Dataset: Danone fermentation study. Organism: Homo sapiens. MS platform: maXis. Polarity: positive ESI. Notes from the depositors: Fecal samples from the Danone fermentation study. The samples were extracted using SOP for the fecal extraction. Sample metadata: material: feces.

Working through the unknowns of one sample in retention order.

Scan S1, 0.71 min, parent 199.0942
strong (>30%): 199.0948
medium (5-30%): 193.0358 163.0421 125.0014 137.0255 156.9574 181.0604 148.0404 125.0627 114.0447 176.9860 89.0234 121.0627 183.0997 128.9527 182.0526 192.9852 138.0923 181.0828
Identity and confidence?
Composition C8H16NaO4+; not identified further. Another ion of the same compound would help confirm this.

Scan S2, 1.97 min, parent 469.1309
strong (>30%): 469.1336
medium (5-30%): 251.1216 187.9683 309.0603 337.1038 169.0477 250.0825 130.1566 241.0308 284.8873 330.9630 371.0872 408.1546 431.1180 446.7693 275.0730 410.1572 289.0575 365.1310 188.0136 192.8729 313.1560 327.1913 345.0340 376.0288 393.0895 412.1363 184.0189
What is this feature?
Candidate ion formulas, none certain: C17H29N2O9S2+ 0.13. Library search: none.

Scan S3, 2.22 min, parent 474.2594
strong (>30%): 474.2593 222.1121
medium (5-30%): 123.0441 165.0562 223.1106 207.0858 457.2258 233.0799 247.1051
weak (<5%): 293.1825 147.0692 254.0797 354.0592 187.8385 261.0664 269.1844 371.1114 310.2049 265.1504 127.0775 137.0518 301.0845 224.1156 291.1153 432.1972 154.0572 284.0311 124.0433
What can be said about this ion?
Tentatively Di-dihydrocaffeoyl spermidine, O=C(CCc1ccc(O)c(O)c1)NCCCCNCCCNC(=O)CCc1ccc(O)c(O)c1 or a related isomer (C25H35N3O6, [M+H]+). Estimated probability 0.58.
Chance of each structure for C25H35N3O6 [M+H]+: Di-dihydrocaffeoyl spermidine, O=C(CCc1ccc(O)c(O)c1)NCCCCNCCCNC(=O)CCc1ccc(O)c(O)c1 20%; not listed 80%
Fragment ions: 123.0441: C7H7O2+; 207.0858: C8H15O6+; 222.1121: C12H16NO3+; 223.1106: C14H13N3+•; 474.2593: C25H36N3O6+ precursor

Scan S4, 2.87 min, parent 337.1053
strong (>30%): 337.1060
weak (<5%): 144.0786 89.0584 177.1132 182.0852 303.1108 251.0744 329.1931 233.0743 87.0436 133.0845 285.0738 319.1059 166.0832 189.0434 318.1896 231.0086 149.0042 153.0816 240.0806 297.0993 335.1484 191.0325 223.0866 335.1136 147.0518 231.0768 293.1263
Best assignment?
Ion formula probably C20H17O5+. Possibly formed in the source.

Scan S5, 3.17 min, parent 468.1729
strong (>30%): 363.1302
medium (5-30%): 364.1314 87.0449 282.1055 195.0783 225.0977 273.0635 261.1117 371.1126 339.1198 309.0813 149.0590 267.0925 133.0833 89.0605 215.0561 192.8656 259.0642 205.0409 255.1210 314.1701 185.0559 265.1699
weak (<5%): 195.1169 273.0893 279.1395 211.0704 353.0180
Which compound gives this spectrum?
Fragments with one fitting formula: 89.0605 C4H9O2+, 87.0449 C4H7O2+. No confident formula. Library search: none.

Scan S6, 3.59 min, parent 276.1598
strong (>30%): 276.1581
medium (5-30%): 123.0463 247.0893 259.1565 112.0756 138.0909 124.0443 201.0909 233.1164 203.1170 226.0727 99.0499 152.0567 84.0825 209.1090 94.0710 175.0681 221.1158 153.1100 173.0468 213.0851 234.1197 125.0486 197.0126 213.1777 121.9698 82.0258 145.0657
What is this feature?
C16H22NO3+; most likely C16H21NO3 as [M+H]+. No structure assigned.

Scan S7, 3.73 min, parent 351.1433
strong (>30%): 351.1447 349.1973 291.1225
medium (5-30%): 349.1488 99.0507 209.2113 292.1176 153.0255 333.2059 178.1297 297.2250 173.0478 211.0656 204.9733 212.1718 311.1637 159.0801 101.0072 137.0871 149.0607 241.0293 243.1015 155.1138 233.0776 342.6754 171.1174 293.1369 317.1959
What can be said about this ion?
Losses from the precursor: C2H4O2 to 291.1225. Fragments with one fitting formula: 171.1174 C13H15+. No confident formula. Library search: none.

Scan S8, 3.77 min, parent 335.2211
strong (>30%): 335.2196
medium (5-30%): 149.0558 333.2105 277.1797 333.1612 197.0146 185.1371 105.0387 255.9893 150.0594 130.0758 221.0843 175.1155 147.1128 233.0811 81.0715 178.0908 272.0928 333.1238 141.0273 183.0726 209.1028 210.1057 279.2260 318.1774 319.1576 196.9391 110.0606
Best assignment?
Fragments with one fitting formula: 147.1128 C6H15N2O2+, 110.0606 C6H8NO+. No confident formula. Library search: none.

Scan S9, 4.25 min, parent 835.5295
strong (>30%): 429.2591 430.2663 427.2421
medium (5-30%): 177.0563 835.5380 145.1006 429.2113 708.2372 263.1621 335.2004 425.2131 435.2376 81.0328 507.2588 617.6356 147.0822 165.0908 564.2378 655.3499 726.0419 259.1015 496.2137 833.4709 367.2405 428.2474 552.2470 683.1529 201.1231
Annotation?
Composition C48H76NaO10+; not identified further. This scan alone may not settle the call. Estimated probability 0.98.
Fragment ions: 81.0328: C5H5O+; 145.1006: C11H13+; 165.0908: C10H13O2+; 259.1015: C8H19O9+; 263.1621: C14H24NaO3+; 430.2663: C33H34+•; 835.5380: C48H76NaO10+ precursor

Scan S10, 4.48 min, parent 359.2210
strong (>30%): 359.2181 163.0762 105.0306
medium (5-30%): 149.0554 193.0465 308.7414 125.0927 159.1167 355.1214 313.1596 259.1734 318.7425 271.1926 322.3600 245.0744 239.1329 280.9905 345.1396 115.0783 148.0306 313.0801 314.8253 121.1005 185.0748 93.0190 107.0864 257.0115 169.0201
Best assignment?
Fragments with one fitting formula: 159.1167 C12H15+, 121.1005 C9H13+, 107.0864 C8H11+. No confident formula. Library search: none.

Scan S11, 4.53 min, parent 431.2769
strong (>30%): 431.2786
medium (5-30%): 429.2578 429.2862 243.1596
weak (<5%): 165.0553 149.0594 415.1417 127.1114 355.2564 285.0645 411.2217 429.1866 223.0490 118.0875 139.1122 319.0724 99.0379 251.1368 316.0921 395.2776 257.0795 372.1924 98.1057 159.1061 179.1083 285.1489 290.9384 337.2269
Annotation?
Composition C24H40NaO5+; not identified further. This scan alone may not settle the call.

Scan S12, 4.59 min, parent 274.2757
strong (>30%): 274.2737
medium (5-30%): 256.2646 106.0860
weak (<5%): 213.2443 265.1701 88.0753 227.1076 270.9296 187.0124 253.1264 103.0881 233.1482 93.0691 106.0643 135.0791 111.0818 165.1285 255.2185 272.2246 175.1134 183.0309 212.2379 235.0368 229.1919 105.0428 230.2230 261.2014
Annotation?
Ion formula probably C16H36NO2+. This scan alone may not settle the call.

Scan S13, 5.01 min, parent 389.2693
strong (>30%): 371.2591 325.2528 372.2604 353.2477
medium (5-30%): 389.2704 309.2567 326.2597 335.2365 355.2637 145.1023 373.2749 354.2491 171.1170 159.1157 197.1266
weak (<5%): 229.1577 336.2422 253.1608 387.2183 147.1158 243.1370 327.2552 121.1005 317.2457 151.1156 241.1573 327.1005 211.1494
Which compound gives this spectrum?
Tentatively 3,12-Diketocholanic acid, CC(CCC(=O)O)C1CCC2C3CCC4CC(=O)CCC4(C)C3CC(=O)C12C or a related isomer (C24H36O4, [M+H]+). Class: Steroids and steroid derivatives. Estimated probability 0.50.
Chance of each structure for C24H36O4 [M+H]+: 3,12-Diketocholanic acid, CC(CCC(=O)O)C1CCC2C3CCC4CC(=O)CCC4(C)C3CC(=O)C12C 32%; 7,12-Dioxo-5beta-cholan-24-oic acid, CC(CCC(=O)O)C1CCC2C3C(=O)CC4CCCCC4(C)C3CC(=O)C12C 5%; not listed 63%
Fragment ions: 145.1023: C11H13+; 171.1170: C13H15+; 229.1577: C16H21O+; 243.1370: C16H19O2+; 309.2567: C23H33+ loss of CH4O4; 325.2528: C23H33O+ loss of CH2O2 + H2O; 326.2597: C23H34O+•; 335.2365: C24H31O+ loss of 3 H2O; 353.2477: C24H33O2+ loss of 2 H2O; 371.2591: C24H35O3+ loss of H2O; 389.2704: C24H37O4+ precursor

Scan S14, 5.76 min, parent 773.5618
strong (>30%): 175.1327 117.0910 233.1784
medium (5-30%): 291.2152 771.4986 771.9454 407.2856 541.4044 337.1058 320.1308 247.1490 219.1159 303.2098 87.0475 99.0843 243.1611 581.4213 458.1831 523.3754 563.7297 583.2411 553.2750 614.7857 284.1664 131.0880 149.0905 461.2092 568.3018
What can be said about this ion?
Tentatively CC(O)COC(C)COC(C)COC(C)COC(C)COC(C)COC(C)COC(C)COC(C)COC(C)COC(C)COC(C)COC(C)CO (C39H80O14, [M+H]+). This scan alone may not settle the call. Estimated probability 0.65.
Chance of each structure for C39H80O14 [M+H]+: CC(O)COC(C)COC(C)COC(C)COC(C)COC(C)COC(C)COC(C)COC(C)COC(C)COC(C)COC(C)COC(C)CO 65%; not listed 35%
Fragment ions: 117.0910: C6H13O2+; 175.1327: C9H19O3+; 219.1159: C17H15+; 247.1490: C19H19+; 291.2152: C15H31O5+; 303.2098: C23H27+

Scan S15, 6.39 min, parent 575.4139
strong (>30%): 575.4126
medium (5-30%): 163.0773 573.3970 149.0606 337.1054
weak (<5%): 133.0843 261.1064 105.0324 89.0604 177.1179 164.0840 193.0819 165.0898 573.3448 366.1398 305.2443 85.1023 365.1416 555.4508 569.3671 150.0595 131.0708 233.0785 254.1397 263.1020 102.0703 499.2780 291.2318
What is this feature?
Ion formula probably C29H60NaO9+. Another ion of the same compound would help confirm this.
